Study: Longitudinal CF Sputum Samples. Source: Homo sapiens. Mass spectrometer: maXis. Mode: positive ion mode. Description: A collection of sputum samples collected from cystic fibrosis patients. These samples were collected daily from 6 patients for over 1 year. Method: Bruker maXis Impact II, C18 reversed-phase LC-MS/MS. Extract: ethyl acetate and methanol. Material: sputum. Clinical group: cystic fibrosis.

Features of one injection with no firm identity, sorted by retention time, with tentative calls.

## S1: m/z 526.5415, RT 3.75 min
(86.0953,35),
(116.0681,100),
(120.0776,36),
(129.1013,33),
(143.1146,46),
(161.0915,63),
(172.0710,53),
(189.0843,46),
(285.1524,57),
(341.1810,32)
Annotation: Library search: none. Formula: undetermined. Small ions: 129.1013 C6H13N2O+, 86.0953 C5H12N+.

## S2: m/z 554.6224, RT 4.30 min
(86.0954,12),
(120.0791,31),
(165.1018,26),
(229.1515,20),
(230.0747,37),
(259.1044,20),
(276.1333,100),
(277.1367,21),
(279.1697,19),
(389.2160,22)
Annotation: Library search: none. Formula: undetermined. Small ions: 120.0791 C8H10N+, 86.0954 C5H12N+.

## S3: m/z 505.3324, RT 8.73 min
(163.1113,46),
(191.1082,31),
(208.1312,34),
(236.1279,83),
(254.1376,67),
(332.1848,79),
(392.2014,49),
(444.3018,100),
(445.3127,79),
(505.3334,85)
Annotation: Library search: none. Formula: undetermined. Small ions: 163.1113 C11H15O+.

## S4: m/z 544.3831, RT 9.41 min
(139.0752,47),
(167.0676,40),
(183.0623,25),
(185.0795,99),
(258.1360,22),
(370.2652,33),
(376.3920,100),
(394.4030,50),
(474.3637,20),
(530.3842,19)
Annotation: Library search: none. Formula: undetermined. Small ions: 139.0752 C8H11O2+.

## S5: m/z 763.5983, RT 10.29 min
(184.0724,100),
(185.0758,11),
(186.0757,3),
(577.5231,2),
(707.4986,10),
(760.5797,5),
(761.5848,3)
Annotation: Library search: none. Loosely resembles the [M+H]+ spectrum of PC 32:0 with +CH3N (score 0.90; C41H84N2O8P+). Formula: undetermined.

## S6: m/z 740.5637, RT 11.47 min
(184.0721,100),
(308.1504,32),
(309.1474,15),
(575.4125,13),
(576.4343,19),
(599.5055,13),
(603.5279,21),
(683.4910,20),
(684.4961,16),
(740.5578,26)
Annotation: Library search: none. Ranked ion formulas (unconfirmed): C40H79NNaO9+ 0.23. Precursor loses C4H8 to 684.4961.
